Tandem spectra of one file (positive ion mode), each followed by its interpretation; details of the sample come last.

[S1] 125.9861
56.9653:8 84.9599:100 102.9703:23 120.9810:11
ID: Reads as calcium adduct ion (CaC3H4NO2+). It comes off at 421 s.

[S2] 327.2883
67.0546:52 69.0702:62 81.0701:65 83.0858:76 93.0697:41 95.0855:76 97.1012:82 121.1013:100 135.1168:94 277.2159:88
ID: Ion C20H39O3+, likely [M+H]+ of C20H38O3; structure open. It comes off at 425 s.
Annotated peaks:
  67.0546: C5H7+
  69.0702: C5H9+
  81.0701: C6H9+
  83.0858: C6H11+
  93.0697: C7H9+
  95.0855: C7H11+
  97.1012: C7H13+
  121.1013: C9H13+
  135.1168: C10H15+

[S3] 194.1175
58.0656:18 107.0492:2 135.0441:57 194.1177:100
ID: [M]+ of C11H16NO2; best candidate, uncertain: (4-carboxyphenyl)methyl-trimethylazanium, C[N+](C)(C)Cc1ccc(C(=O)O)cc1. It comes off at 415 s.
Annotated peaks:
  58.0656: C3H8N+
  107.0492: C7H7O+ (C4H9NO lost)
  135.0441: C8H7O2+ (C3H9N lost)
  194.1177: precursor
Candidates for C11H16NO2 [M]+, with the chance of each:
  (4-carboxyphenyl)methyl-trimethylazanium, C[N+](C)(C)Cc1ccc(C(=O)O)cc1 0.58
  (3-carboxyphenyl)methyl-trimethylazanium, C[N+](C)(C)Cc1cccc(C(=O)O)c1 0.06
  something else 0.36

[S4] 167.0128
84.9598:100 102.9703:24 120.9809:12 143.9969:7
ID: Reads as inorganic or metal-containing ion. It comes off at 412 s.

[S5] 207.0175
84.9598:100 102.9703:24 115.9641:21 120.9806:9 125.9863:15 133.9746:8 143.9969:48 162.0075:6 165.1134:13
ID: Reads as inorganic or metal-containing ion. It comes off at 425 s.

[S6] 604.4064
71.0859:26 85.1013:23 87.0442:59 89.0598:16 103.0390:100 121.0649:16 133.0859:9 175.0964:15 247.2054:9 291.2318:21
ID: [M+NH4]+ of C31H54O10; best candidate, uncertain: CCCCCCCCCc1ccc(OCCOCCOCCOCCOCCOCCOCCOCC(=O)O)cc1. Class: Phenol ethers. It comes off at 412 s.
Annotated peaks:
  71.0859: C5H11+
  85.1013: C6H13+
  87.0442: C4H7O2+
  89.0598: C4H9O2+
  103.0390: C4H7O3+
  121.0649: C8H9O+
  133.0859: C6H13O3+
  175.0964: C8H15O4+
  247.2054: C17H27O+
  291.2318: C19H31O2+
Candidates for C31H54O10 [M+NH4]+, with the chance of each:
  CCCCCCCCCc1ccc(OCCOCCOCCOCCOCCOCCOCCOCC(=O)O)cc1 0.50
  CCC(C)CCC(CC)c1ccc(OCCOCCOCCOCCOCCOCCOCCOCC(=O)O)cc1 0.07
  something else 0.43

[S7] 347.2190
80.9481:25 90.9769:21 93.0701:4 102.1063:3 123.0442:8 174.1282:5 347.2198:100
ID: Tentative composition C19H32NaO4+. Another ion of the same compound would help confirm this. It comes off at 427 s.

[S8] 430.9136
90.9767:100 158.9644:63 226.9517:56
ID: Reads as salt cluster ion (C6H6O12Na7+). It comes off at 431 s.

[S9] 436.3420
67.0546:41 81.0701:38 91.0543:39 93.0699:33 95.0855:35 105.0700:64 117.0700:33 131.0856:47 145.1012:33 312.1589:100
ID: Composition C26H46NO4+; not identified further. It comes off at 436 s.
Annotated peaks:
  67.0546: C5H7+
  81.0701: C6H9+
  91.0543: C7H7+
  93.0699: C7H9+
  95.0855: C7H11+
  105.0700: C8H9+
  117.0700: C9H9+
  131.0856: C10H11+
  145.1012: C11H13+

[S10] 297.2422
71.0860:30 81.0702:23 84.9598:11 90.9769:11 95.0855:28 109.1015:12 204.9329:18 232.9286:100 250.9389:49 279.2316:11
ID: Composition C18H33O3+; not identified further. Some main peaks are unassigned, so the spectrum may be mixed. It comes off at 421 s.

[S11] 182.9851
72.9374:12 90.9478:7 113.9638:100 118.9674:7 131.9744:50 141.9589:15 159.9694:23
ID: Reads as inorganic or metal-containing ion. It comes off at 424 s.

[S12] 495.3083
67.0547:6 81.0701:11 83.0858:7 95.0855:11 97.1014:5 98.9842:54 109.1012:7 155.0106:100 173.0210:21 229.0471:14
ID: Ion C24H48O8P+, likely [M+H]+ of C24H47O8P; structure open. It comes off at 414 s.
Annotated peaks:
  67.0547: C5H7+
  81.0701: C6H9+
  83.0858: C6H11+
  95.0855: C7H11+
  97.1014: C7H13+
  98.9842: H4O4P+
  109.1012: C8H13+
  155.0106: C3H8O5P+
  173.0210: C3H10O6P+
  229.0471: C6H14O7P+

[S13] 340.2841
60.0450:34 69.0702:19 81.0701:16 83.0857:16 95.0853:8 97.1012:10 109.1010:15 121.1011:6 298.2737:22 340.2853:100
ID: Ion C20H38NO3+, likely [M+H]+ of C20H37NO3; structure open. It comes off at 431 s.
Annotated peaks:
  60.0450: C2H6NO+
  69.0702: C5H9+
  81.0701: C6H9+
  83.0857: C6H11+
  95.0853: C7H11+
  97.1012: C7H13+
  109.1010: C8H13+
  121.1011: C9H13+
  298.2737: C18H36NO2+ (C2H2O lost)
  340.2853: precursor

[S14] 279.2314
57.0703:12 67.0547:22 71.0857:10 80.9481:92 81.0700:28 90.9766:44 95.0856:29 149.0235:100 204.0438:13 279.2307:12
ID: Composition C18H31O2+; not identified further. Some main peaks are unassigned, so the spectrum may be mixed. It comes off at 421 s.

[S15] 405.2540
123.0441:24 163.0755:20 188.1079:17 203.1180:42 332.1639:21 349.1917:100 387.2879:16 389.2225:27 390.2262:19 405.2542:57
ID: Tentative composition C26H33N2O2+. It comes off at 428 s.
Annotated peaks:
  123.0441: C7H7O2+
  163.0755: C10H11O2+
  188.1079: C12H14NO+
  203.1180: C12H15N2O+
  332.1639: C22H22NO2+ (C4H11N lost)
  349.1917: C22H25N2O2+ (C4H8 lost)
  389.2225: C25H29N2O2+ (CH4 lost)
  405.2542: precursor

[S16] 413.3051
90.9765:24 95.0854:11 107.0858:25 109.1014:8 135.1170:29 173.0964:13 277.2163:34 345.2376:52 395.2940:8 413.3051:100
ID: Ion C27H41O3+, likely [M+H]+ of C27H40O3; structure open. It comes off at 434 s.
Annotated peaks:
  95.0854: C7H11+
  107.0858: C8H11+
  109.1014: C8H13+
  135.1170: C10H15+
  173.0964: C12H13O+
  277.2163: C18H29O2+
  395.2940: C27H39O2+ (H2O lost)
  413.3051: precursor
Candidates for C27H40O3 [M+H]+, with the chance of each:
  Calcipotriol, C=C1C(=CC=C2CCCC3(C)C2CCC3C(C)C=CC(O)C2CC2)CC(O)CC1O 0.32
  COC1=CC(=O)C2(CC=C(C)C)C(=O)C1(CC=C(C)C)CC(CC=C(C)C)C2(C)C 0.16
  CC(CCC1OC1(C)C)C1CCC2C3C4OC4C4=CC(=O)CCC4(C)C3CCC12C 0.14
  CC(C)C(=O)CCC(C)C1CCC2C3C4OC4C4=CC(=O)CCC4(C)C3CCC12C 0.08
  something else 0.30

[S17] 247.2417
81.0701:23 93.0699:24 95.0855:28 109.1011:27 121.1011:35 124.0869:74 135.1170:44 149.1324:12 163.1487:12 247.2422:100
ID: Composition C18H31+; not identified further. It comes off at 417 s.
Annotated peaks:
  81.0701: C6H9+
  93.0699: C7H9+
  95.0855: C7H11+
  109.1011: C8H13+
  121.1011: C9H13+
  135.1170: C10H15+
  149.1324: C11H17+ (C7H14 lost)
  163.1487: C12H19+ (C6H12 lost)
  247.2422: precursor

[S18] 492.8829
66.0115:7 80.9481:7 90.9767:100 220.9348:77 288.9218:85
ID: Reads as inorganic or metal-containing ion. It comes off at 438 s.

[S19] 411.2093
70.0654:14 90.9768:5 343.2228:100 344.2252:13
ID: Small ions: 70.0654 C4H8N+. Candidate ion formulas, none certain: C18H32N2NaO7+ 0.09. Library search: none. It comes off at 429 s.

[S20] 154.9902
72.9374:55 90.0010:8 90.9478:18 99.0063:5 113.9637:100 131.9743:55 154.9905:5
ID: Reads as inorganic or metal-containing ion. It comes off at 435 s.

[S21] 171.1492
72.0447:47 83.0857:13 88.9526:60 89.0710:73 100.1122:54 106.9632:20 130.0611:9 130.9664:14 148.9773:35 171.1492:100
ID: Ion C9H19N2O+, likely [M+H]+ of C9H18N2O; structure open. It comes off at 439 s.
Annotated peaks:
  72.0447: C3H6NO+ (C6H13N lost)
  83.0857: C6H11+ (C3H8N2O lost)
  89.0710: C3H9N2O+ (C6H10 lost)
  100.1122: C6H14N+ (C3H5NO lost)
  171.1492: precursor
Candidates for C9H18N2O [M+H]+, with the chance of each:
  3-Cyclohexyl-1,1-dimethylurea, CN(C)C(=O)NC1CCCCC1 0.32
  1-Cyclohexyl-3-ethylurea, CCNC(=O)NC1CCCCC1 0.04
  something else 0.64

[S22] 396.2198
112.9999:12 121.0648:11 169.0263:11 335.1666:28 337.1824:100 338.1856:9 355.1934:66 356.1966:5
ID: Candidate ion formulas, none certain: C21H34NO4S+ 0.56. The first would be C21H33NO4S as [M+H]+. Under C21H34NO4S+: assigned ions: 355.1934 C19H31O4S+, 337.1824 C19H29O3S+, 335.1666 C19H27O3S+, 121.0648 C8H9O+. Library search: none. It comes off at 417 s.

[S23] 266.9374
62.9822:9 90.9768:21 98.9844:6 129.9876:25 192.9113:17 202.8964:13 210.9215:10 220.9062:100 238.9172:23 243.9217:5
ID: Reads as inorganic or metal-containing ion. It comes off at 438 s.

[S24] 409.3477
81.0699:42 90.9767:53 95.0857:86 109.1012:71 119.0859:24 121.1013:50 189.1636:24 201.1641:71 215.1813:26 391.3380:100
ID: Mass differences fit H2O to 391.3380. Candidate ion formulas, none certain: C29H45O+ 0.87. Under C29H45O+: main product ions: 391.3380 C29H43+, 201.1641 C15H21+, 189.1636 C14H21+, 121.1013 C9H13+, 119.0859 C9H11+, 109.1012 C8H13+, 95.0857 C7H11+, 81.0699 C6H9+. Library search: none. It comes off at 419 s.

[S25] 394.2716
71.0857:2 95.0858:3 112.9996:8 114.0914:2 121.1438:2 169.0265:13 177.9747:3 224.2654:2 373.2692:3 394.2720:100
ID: Tentative composition C19H41NO5P+. It comes off at 417 s.
Annotated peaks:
  71.0857: C5H11+
  95.0858: C7H11+
  112.9996: CH6O4P+
  114.0914: C6H12NO+
  169.0265: C4H10O5P+
  394.2720: precursor

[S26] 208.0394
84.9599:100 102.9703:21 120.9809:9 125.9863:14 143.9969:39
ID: Reads as calcium adduct ion (CaC7H10N3O2+). It comes off at 424 s.

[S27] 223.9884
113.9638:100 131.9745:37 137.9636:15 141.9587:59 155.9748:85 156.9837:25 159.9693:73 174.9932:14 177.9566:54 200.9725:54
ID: Reads as inorganic or metal-containing ion. It comes off at 434 s.

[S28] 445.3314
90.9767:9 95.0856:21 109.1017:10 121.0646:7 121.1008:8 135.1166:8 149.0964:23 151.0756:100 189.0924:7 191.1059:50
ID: Ion C28H45O4+, likely [M+H]+ of C28H44O4; structure open. It comes off at 415 s.
Annotated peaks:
  95.0856: C7H11+
  109.1017: C8H13+
  121.0646: C8H9O+
  121.1008: C9H13+
  135.1166: C10H15+
  149.0964: C10H13O+
  151.0756: C9H11O2+
  191.1059: C12H15O2+

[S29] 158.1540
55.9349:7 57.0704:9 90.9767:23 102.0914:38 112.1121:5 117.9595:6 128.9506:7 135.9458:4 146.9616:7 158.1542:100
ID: Ion C9H20NO+, likely [M+H]+ of C9H19NO; structure open. It comes off at 426 s.

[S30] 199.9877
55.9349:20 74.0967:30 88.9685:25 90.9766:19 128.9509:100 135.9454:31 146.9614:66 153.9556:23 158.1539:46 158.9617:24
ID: Reads as inorganic or metal-containing ion. It comes off at 436 s.
